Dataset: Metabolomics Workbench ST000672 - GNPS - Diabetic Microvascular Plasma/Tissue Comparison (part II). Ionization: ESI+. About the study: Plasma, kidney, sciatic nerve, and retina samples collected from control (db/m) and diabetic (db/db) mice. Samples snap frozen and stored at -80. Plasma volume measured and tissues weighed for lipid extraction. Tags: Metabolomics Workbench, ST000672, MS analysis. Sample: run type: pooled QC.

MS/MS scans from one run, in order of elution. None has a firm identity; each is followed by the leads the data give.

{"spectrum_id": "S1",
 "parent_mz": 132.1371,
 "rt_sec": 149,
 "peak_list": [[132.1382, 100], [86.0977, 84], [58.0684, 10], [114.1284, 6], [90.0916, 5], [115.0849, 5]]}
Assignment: Ion formula C7H18NO+; adduct and structure open.

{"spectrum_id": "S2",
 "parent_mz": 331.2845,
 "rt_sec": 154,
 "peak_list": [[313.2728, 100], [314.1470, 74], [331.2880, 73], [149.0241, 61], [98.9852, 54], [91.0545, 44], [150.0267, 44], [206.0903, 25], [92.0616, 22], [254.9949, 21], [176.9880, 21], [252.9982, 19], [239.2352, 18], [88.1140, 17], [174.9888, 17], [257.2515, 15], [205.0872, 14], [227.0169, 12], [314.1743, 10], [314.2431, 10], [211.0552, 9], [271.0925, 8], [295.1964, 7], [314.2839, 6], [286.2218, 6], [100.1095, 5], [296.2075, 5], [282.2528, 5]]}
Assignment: Mass differences fit H2O to 313.2728. Small ions: 91.0545 C7H7+.

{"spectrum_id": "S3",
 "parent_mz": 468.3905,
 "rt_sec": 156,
 "peak_list": [[468.3876, 100, "C24H54NO7+ precursor"], [283.1765, 53, "C12H27O7+"], [451.3619, 21, "C24H51O7+ (NH3 lost)"], [133.0863, 9], [89.0613, 8], [177.1127, 6], [239.1482, 3, "C10H23O6+"], [381.2729, 3], [195.1243, 2]]}
Assignment: Tentatively Hexaethylene glycol monododecyl ether, CCCCCCCCCCCCOCCOCCOCCOCCOCCOCCO or a related isomer (C24H50O7, [M+NH4]+).
Structure candidates for C24H50O7 [M+NH4]+, most likely first: Hexaethylene glycol monododecyl ether, CCCCCCCCCCCCOCCOCCOCCOCCOCCOCCO (27%) | CCCCCCCCCCC(C)OCCOCCOCCOCCOCCOCCO (in silico) (4%) | CCCCCCCC(CCCC)OCCOCCOCCOCCOCCOCCO (3%) | none of these (66%)

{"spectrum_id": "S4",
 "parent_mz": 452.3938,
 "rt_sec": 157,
 "peak_list": [[435.3670, 100, "C24H51O6+ (NH3 lost)"], [452.3952, 88, "C24H54NO6+ precursor"], [239.1494, 23, "C10H23O6+"], [133.0853, 13], [89.0601, 8]]}
Assignment: Tentatively CCCCCCCCCCCCCCOCCOCCOCCOCCOCCO or a related isomer (C24H50O6, [M+NH4]+). Likely class: Organooxygen compounds.
Structure candidates for C24H50O6 [M+NH4]+, most likely first: CCCCCCCCCCCCCCOCCOCCOCCOCCOCCO (63%) | none of these (37%)

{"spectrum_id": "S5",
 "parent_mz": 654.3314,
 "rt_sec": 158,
 "peak_list": [[637.3043, 100, "C33H51O8P2+ (NH3 lost)"], [581.2431, 35, "C29H43O8P2+ (C4H11N lost)"], [654.3340, 23, "C33H54NO8P2+ precursor"], [525.1844, 9]]}
Assignment: [M+NH4]+ of C33H50O8P2; best candidate, uncertain: CC(C)(C)c1ccc(OP2(=O)OCC3(CO2)COP(=O)(Oc2ccc(C(C)(C)C)cc2C(C)(C)C)OC3)c(C(C)(C)C)c1.
Structure candidates for C33H50O8P2 [M+NH4]+, most likely first: CC(C)(C)c1ccc(OP2(=O)OCC3(CO2)COP(=O)(Oc2ccc(C(C)(C)C)cc2C(C)(C)C)OC3)c(C(C)(C)C)c1 (55%) | none of these (45%)

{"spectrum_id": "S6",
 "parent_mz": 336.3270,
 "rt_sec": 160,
 "peak_list": [[336.3273, 100, "C22H42NO+ precursor"], [319.2997, 90, "C22H39O+ (NH3 lost)"], [149.0306, 28], [151.0968, 21], [301.2876, 18, "C22H37+ (H2O + NH3 lost)"], [263.2396, 17], [88.1112, 17, "C5H14N+"], [151.1455, 15], [319.2064, 15], [93.0702, 12, "C7H9+"], [197.1276, 12], [253.1219, 10], [149.1340, 8], [123.0830, 7], [69.0763, 7], [84.0841, 6], [147.1148, 5], [95.0847, 4, "C7H11+"], [88.1192, 4]]}
Assignment: Best ion formula, uncertain: C22H42NO+. This scan alone may not settle the call.

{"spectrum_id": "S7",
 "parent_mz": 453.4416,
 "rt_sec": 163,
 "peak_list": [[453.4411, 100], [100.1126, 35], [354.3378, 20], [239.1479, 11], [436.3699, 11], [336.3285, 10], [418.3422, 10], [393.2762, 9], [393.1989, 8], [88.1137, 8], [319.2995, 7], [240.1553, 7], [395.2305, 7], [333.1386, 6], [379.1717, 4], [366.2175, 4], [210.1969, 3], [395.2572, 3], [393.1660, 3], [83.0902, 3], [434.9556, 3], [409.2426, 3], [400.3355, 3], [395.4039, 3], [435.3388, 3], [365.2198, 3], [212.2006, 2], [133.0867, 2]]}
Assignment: Small ions: 133.0867 C6H13O3+, 100.1126 C6H14N+.

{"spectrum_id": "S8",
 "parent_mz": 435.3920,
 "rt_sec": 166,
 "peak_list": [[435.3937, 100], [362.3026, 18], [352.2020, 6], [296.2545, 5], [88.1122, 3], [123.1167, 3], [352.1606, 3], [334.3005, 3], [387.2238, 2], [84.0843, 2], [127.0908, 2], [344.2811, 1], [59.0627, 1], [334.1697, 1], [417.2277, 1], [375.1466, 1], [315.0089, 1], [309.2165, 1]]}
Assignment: Small ions: 123.1167 C9H15+, 88.1122 C5H14N+.

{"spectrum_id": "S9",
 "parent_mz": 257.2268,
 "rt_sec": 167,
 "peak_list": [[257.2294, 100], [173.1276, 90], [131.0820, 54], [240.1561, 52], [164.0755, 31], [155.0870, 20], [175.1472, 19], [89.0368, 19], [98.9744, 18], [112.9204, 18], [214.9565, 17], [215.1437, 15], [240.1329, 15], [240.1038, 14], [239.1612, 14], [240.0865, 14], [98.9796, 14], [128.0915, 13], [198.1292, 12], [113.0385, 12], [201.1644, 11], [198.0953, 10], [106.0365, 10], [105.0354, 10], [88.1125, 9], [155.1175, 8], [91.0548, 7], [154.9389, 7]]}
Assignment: Mass differences fit C4H8 to 201.1644. Small ions: 91.0548 C7H7+.

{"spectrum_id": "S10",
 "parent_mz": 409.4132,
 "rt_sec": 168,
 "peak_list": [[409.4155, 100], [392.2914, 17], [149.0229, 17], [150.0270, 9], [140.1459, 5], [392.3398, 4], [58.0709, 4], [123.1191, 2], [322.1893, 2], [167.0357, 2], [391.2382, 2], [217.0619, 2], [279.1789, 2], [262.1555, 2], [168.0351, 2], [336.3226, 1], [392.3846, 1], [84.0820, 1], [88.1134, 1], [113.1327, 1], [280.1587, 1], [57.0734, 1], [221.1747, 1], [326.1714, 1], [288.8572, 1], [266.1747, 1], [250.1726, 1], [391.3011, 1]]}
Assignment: Small ions: 113.1327 C8H17+, 84.0820 C5H10N+.

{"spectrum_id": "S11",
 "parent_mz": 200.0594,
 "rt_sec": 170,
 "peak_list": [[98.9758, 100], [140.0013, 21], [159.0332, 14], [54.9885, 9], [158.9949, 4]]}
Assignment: Likely calcium adduct ion: CaC7H14NO3+.

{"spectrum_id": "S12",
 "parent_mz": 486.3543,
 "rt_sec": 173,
 "peak_list": [[486.3554, 100, "C28H49NNaO4+ precursor"], [88.1132, 31, "C5H14N+"], [100.1131, 7, "C6H14N+"], [399.2471, 7], [383.1008, 5], [469.1758, 4], [425.9901, 4], [101.1153, 3], [451.3949, 3], [426.3415, 3], [260.0114, 2], [469.3370, 2], [469.4290, 2], [395.4283, 2], [426.0613, 2], [217.9596, 2], [102.1306, 2], [468.3636, 2], [426.2855, 2], [365.9902, 1], [200.9986, 1], [355.3012, 1, "C25H39O+"], [199.0703, 1], [326.1697, 1], [320.0479, 1], [305.9356, 1]]}
Assignment: Best ion formula, uncertain: C28H49NNaO4+. This ion alone may not settle the call.

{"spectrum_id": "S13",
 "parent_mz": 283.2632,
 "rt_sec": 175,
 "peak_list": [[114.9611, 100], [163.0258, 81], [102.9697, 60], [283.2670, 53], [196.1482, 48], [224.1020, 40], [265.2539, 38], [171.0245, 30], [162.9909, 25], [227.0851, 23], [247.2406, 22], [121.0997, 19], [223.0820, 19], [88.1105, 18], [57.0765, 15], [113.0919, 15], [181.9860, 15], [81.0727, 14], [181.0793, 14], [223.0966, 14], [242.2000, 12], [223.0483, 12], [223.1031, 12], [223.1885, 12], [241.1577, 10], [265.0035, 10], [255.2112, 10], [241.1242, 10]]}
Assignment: Best ion formula, uncertain: C18H35O2+. Some main peaks are unassigned, so the spectrum may be mixed.

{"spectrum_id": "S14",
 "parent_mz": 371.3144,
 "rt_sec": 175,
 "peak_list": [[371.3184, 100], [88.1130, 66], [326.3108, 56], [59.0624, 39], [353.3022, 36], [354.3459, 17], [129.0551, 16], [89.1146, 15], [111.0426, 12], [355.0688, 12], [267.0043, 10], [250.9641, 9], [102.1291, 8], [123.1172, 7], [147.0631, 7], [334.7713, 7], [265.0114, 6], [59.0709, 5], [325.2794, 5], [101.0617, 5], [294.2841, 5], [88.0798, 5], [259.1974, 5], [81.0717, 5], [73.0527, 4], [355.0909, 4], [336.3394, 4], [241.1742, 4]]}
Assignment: Best ion formula, uncertain: C22H43O4+.

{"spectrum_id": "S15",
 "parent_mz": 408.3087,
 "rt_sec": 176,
 "peak_list": [[408.3091, 100, "C24H42NO4+ precursor"], [149.0230, 79, "C8H5O3+"], [250.1780, 70], [221.1756, 49, "C11H25O4+"], [391.2851, 44, "C24H39O4+ (NH3 lost)"], [266.1733, 29, "C15H24NO3+"], [406.2917, 18], [362.3045, 17, "C23H40NO2+ (CH2O2 lost)"], [167.0331, 11, "C8H7O4+"], [81.0195, 9], [279.1602, 8, "C16H23O4+"], [178.1200, 7], [206.1515, 6], [192.1357, 6], [391.3290, 6], [222.1810, 4], [220.1669, 4], [164.1034, 4], [249.1678, 4], [248.1615, 3], [150.0902, 3, "C9H12NO+"]]}
Assignment: Best ion formula, uncertain: C24H42NO4+. Likely class: Benzene and substituted derivatives. This scan alone may not settle the call.

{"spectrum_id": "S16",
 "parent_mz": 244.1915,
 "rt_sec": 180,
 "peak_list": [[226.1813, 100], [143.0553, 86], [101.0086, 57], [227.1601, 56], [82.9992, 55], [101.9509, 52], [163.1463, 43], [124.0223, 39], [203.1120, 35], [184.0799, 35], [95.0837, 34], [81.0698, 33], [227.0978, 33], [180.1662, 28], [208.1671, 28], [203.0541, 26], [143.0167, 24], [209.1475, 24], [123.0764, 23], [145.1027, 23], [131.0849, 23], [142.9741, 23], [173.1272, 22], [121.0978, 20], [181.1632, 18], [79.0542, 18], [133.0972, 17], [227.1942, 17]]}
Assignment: Mass differences fit H2O to 226.1813. Small ions: 81.0698 C6H9+.

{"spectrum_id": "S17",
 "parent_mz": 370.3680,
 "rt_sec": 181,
 "peak_list": [[88.1127, 100, "C5H14N+"], [370.3655, 31, "C23H48NO2+ precursor"], [329.2433, 9], [353.3400, 5, "C23H45O2+ (NH3 lost)"]]}
Assignment: Ion formula C23H48NO2+; adduct and structure open. This scan alone may not settle the call.

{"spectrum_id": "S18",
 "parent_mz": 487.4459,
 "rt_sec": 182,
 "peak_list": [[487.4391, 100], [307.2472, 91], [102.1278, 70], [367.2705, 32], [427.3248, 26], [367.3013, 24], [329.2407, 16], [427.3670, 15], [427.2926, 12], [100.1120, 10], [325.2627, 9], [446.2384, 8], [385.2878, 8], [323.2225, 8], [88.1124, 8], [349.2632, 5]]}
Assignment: Small ions: 102.1278 C6H16N+, 100.1120 C6H14N+, 88.1124 C5H14N+.

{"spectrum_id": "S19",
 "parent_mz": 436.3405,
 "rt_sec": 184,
 "peak_list": [[436.3408, 100, "C26H46NO4+ precursor"], [149.0232, 49, "C8H5O3+"], [391.2834, 45, "C24H39O4+ (C2H7N lost)"], [419.3546, 23], [261.1504, 18], [279.1580, 10, "C16H23O4+"], [376.1808, 7], [102.1306, 7], [367.2838, 5, "C22H39O4+ (C4H7N lost)"], [167.0313, 5], [419.3286, 4], [166.0373, 3], [154.1002, 3], [57.0746, 3], [113.1357, 3], [401.2485, 3], [390.0471, 3], [383.3223, 2], [167.0472, 2], [88.1167, 2], [309.2345, 2]]}
Assignment: Best ion formula, uncertain: C26H46NO4+. This scan alone may not settle the call.
Structure candidates for C26H42O4 [M+NH4]+, most likely first: Dinonyl phthalate, CCCCCCCCCOC(=O)c1ccccc1C(=O)OCCCCCCCCC (10%) | bis(2-ethylheptyl) benzene-1,2-dicarboxylate, CCCCCC(CC)COC(=O)c1ccccc1C(=O)OCC(CC)CCCCC (4%) | Octyl decyl phthalate, CCCCCCCCCCOC(=O)c1ccccc1C(=O)OCCCCCCCC (4%) | 2-octadecoxycarbonylbenzoic acid, CCCCCCCCCCCCCCCCCCOC(=O)c1ccccc1C(=O)O (3%) | none of these (79%)
